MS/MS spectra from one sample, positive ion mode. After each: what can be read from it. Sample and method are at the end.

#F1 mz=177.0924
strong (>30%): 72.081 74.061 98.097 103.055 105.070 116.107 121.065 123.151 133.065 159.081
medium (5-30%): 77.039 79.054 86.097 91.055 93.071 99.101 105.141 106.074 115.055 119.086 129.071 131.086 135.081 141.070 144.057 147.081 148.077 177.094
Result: Losses from the precursor: H2O to 159.081, C2H2O to 135.081, CH2O2 to 131.086. Fragments with one fitting formula: 131.086 C10H11+, 129.071 C10H9+, 119.086 C9H11+, 115.055 C9H7+, 105.070 C8H9+, 103.055 C8H7+, 98.097 C6H12N+, 93.071 C7H9+, 91.055 C7H7+, 86.097 C5H12N+, 79.054 C6H7+, 77.039 C6H5+, 72.081 C4H10N+. Commonly read as 91.055 (benzyl or tropylium), 86.097 (leucine or isoleucine immonium), though other structures fit.

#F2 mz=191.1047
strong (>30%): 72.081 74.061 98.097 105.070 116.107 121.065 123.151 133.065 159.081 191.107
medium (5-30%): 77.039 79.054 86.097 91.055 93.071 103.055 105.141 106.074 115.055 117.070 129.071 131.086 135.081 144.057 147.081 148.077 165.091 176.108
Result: Fragments with one fitting formula: 117.070 C9H9+, 115.055 C9H7+, 98.097 C6H12N+, 93.071 C7H9+, 86.097 C5H12N+, 79.054 C6H7+, 74.061 C3H8NO+, 72.081 C4H10N+. Commonly read as 86.097 (leucine or isoleucine immonium), though other structures fit.

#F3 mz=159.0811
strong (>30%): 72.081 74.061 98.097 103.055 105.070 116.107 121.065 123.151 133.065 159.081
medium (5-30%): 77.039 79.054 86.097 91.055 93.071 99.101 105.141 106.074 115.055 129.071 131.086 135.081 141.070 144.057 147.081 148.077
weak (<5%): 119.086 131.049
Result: Losses from the precursor: H2O to 141.070, CO to 131.086. Fragments with one fitting formula: 141.070 C11H9+, 131.086 C10H11+, 129.071 C10H9+, 115.055 C9H7+, 105.070 C8H9+, 103.055 C8H7+, 98.097 C6H12N+, 93.071 C7H9+, 91.055 C7H7+, 86.097 C5H12N+, 79.054 C6H7+, 77.039 C6H5+. Commonly read as 91.055 (benzyl or tropylium), 86.097 (leucine or isoleucine immonium), though other structures fit.
